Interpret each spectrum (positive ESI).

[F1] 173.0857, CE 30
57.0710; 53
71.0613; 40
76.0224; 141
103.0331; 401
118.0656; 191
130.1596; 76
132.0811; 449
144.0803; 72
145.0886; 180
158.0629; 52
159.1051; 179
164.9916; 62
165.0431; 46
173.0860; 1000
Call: Best ion formula, uncertain: C6H13N4S+. It comes off at 8.9 min.

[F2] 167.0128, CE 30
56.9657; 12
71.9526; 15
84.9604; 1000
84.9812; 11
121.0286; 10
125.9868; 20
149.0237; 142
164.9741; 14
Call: Reads as inorganic or metal-containing ion. Confidence 0.80. It comes off at 8.9 min.

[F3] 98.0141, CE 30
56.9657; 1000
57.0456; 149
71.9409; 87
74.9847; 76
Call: Reads as inorganic or metal-containing ion. Confidence 0.80. The spectrum may be mixed. It comes off at 8.7 min.

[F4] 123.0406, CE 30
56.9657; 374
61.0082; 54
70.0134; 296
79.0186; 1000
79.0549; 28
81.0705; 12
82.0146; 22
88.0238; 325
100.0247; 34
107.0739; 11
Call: Likely magnesium adduct ion: MgC4H7N2O+. Confidence 0.75. It comes off at 8.7 min.

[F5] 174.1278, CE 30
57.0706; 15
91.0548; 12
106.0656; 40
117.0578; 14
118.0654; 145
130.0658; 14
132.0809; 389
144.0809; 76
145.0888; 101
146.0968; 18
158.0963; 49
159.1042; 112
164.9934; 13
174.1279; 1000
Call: Likely 2,2,4-Trimethyl-1,2-dihydroquinoline, CC1=CC(C)(C)Nc2ccccc21 (C12H15N, [M+H]+). Confidence 0.88. It comes off at 8.8 min.
Fragment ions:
106.0656: C7H8N+ (loss of C5H8)
118.0654: C8H8N+ (loss of C4H8)
132.0809: C9H10N+ (loss of C3H6)
144.0809: C10H10N+ (loss of C2H6)
145.0888: C10H11N+•
146.0968: C10H12N+ (loss of C2H4)
158.0963: C11H12N+ (loss of CH4)
159.1042: C11H13N+•
174.1279: C12H16N+ (precursor)
Possible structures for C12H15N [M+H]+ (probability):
0.88 2,2,4-Trimethyl-1,2-dihydroquinoline, CC1=CC(C)(C)Nc2ccccc21
0.12 other

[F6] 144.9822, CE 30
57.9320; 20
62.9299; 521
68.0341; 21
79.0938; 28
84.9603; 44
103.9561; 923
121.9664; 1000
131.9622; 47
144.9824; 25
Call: Reads as inorganic or metal-containing ion. Confidence 0.80. It comes off at 8.7 min.

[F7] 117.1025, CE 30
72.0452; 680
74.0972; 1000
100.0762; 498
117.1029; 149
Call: Likely 1,1-diethylurea, CCN(CC)C(N)=O (C5H12N2O, [M+H]+). Class: Organic carbonic acids and derivatives. Confidence 0.75. It comes off at 8.8 min.
Fragment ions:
72.0452: C3H6NO+ (loss of C2H7N)
74.0972: C4H12N+ (loss of HNCO)
100.0762: C5H10NO+ (loss of NH3)
117.1029: C5H13N2O+ (precursor)
Possible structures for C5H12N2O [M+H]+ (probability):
0.75 1,1-diethylurea, CCN(CC)C(N)=O
0.25 other

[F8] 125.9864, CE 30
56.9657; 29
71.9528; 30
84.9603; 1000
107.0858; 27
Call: Reads as inorganic or metal-containing ion. Confidence 0.65. It comes off at 8.8 min.

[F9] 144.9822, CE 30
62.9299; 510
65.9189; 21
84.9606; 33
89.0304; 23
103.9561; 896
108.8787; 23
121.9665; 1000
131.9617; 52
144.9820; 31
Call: Reads as inorganic or metal-containing ion. Confidence 0.80. It comes off at 8.9 min.

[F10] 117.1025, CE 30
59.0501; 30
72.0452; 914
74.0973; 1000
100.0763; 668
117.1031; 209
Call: Likely 1,1-diethylurea, CCN(CC)C(N)=O (C5H12N2O, [M+H]+). Class: Organic carbonic acids and derivatives. Confidence 0.75. It comes off at 8.7 min.
Fragment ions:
72.0452: C3H6NO+ (loss of C2H7N)
74.0973: C4H12N+ (loss of HNCO)
100.0763: C5H10NO+ (loss of NH3)
117.1031: C5H13N2O+ (precursor)
Possible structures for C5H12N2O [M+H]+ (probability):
0.75 1,1-diethylurea, CCN(CC)C(N)=O
0.25 other

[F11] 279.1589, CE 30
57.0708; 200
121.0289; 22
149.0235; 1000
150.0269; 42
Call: [M+H]+ of C16H22O4; a weak lead is Dibutyl phthalate, CCCCOC(=O)c1ccccc1C(=O)OCCCC or something close to it. Class: Benzene and substituted derivatives. Confidence 0.55. It comes off at 8.7 min.
Fragment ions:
57.0708: C4H9+
149.0235: C8H5O3+ (loss of C8H18O)
Possible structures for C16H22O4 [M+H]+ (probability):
0.55 Dibutyl phthalate, CCCCOC(=O)c1ccccc1C(=O)OCCCC
0.11 Diisobutyl phthalate, CC(C)COC(=O)c1ccccc1C(=O)OCC(C)C
0.34 other

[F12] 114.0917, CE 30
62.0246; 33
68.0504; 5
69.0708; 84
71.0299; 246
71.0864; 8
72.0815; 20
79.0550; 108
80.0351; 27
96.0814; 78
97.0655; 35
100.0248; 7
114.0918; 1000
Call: Composition C6H12NO+; not identified further. It comes off at 8.9 min.

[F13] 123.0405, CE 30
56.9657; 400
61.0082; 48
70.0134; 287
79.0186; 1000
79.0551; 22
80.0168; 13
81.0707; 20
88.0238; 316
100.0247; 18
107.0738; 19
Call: Likely magnesium adduct ion: MgC4H7N2O+. Confidence 0.75. It comes off at 8.8 min.

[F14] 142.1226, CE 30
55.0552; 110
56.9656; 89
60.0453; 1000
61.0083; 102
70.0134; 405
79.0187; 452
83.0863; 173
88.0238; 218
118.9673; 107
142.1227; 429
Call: Tentatively N-Cyclohexylacetamide, CC(=O)NC1CCCCC1 (C8H15NO, [M+H]+). It comes off at 8.8 min.

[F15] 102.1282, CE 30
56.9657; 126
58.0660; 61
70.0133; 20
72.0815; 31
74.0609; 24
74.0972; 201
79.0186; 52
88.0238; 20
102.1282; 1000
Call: Ion C6H16N+, likely [M+H]+ of C6H15N; structure open. Class: Organonitrogen compounds. Confidence 0.82. It comes off at 8.8 min.
Fragment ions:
58.0660: C3H8N+ (loss of C3H8)
72.0815: C4H10N+ (loss of C2H6)
74.0972: C4H12N+ (loss of C2H4)
102.1282: C6H16N+ (precursor)
Possible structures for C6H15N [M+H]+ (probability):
0.56 Triethylamine, CCN(CC)CC
0.44 other

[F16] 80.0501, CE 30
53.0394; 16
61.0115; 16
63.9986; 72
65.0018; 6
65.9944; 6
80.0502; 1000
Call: Precursor loses HCN to 53.0394. Small ions: 53.0394 C4H5+. It comes off at 8.8 min.

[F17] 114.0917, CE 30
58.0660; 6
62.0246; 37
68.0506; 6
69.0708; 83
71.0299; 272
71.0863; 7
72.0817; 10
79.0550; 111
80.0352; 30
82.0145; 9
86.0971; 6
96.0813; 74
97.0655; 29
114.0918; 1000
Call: Composition C6H12NO+; not identified further. It comes off at 8.7 min.

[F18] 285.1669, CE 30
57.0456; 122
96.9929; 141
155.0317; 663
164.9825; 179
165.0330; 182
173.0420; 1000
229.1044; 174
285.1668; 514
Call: Precursor loses C4H8 to 229.1044. Small ions: 57.0456 C2H5N2+. It comes off at 8.9 min.

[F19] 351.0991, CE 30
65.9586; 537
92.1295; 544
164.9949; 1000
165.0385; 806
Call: Composition C19H20KO4+; not identified further. Another ion of the same compound would help confirm this. Some main peaks are unassigned, so the spectrum may be mixed. It comes off at 8.7 min.

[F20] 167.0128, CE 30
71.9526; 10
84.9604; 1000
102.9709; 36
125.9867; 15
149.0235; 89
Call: Reads as inorganic or metal-containing ion. Confidence 0.80. It comes off at 8.7 min.

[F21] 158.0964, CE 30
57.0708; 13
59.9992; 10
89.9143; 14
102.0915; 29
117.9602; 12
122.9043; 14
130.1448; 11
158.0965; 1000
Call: Best ion formula, uncertain: C11H12N+. A better scan would help confirm this. It comes off at 8.8 min.

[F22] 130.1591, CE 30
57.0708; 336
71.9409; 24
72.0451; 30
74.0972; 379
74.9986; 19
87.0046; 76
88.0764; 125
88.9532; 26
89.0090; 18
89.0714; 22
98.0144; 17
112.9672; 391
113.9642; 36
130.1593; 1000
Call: Composition C8H20N+; not identified further. Class: Organonitrogen compounds. Confidence 0.99. It comes off at 8.7 min.
Fragment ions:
57.0708: C4H9+ (loss of C4H11N)
74.0972: C4H12N+ (loss of C4H8)
130.1593: C8H20N+ (precursor)

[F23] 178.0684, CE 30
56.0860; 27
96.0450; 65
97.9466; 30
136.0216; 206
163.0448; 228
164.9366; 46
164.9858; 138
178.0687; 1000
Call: Composition C10H12NS+; not identified further. A better scan would help confirm this. Confidence 0.97. It comes off at 8.8 min.
Fragment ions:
136.0216: C7H6NS+ (loss of C3H6)
163.0448: C9H9NS+•
178.0687: C10H12NS+ (precursor)

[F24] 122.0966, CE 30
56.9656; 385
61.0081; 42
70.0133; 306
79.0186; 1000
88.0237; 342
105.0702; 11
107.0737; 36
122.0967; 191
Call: Best ion formula, uncertain: C8H12N+. The call may need more than this one scan. Some main peaks are unassigned, so the spectrum may be mixed. It comes off at 8.7 min.

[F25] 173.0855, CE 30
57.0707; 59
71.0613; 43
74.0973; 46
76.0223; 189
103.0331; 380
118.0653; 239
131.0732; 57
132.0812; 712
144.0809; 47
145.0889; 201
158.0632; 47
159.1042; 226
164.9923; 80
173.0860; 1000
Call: Best ion formula, uncertain: C6H13N4S+. It comes off at 8.8 min.

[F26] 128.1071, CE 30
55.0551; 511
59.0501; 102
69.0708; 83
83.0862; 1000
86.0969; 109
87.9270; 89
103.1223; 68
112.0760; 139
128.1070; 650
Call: Tentatively N-Cyclohexylformamide, O=CNC1CCCCC1 (C7H13NO, [M+H]+). Confidence 0.54. It comes off at 8.8 min.
Fragment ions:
55.0551: C4H7+ (loss of C3H7NO)
59.0501: C3H7O+ (loss of C4H7N)
69.0708: C5H9+ (loss of C2H5NO)
83.0862: C6H11+ (loss of CH3NO)
86.0969: C5H12N+ (loss of C2H2O)
112.0760: C6H10NO+ (loss of CH4)
128.1070: C7H14NO+ (precursor)
Possible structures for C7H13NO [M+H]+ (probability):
0.54 N-Cyclohexylformamide, O=CNC1CCCCC1
0.04 Cyclohexanecarboxamide, NC(=O)C1CCCCC1
0.42 other

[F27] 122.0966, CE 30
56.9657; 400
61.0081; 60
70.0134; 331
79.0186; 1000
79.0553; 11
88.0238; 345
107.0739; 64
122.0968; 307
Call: Best ion formula, uncertain: C8H12N+. The call may need more than this one scan. Some main peaks are unassigned, so the spectrum may be mixed. It comes off at 8.9 min.

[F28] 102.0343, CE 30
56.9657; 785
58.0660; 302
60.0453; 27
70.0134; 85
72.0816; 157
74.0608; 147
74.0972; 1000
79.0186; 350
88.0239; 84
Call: No annotation. The spectrum may be mixed. It comes off at 8.8 min.

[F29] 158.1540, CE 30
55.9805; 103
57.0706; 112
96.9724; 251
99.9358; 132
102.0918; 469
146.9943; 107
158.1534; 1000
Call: Composition C9H20NO+; not identified further. The spectrum may be mixed. It comes off at 8.7 min.

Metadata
Sample origin: Homo sapiens
MS platform: Thermo Q Exactive Orbitrap
Run details: time: 24 h; strain: T24 bladder cancer cell line; material: cultured cells; method: positive mode, reversed phase; treatment: Hypoxia plus glucose restriction; chromatography: Reversed phase; Acquity UPLC HSS T3 (150 x 2.1mm,1.8um)
Data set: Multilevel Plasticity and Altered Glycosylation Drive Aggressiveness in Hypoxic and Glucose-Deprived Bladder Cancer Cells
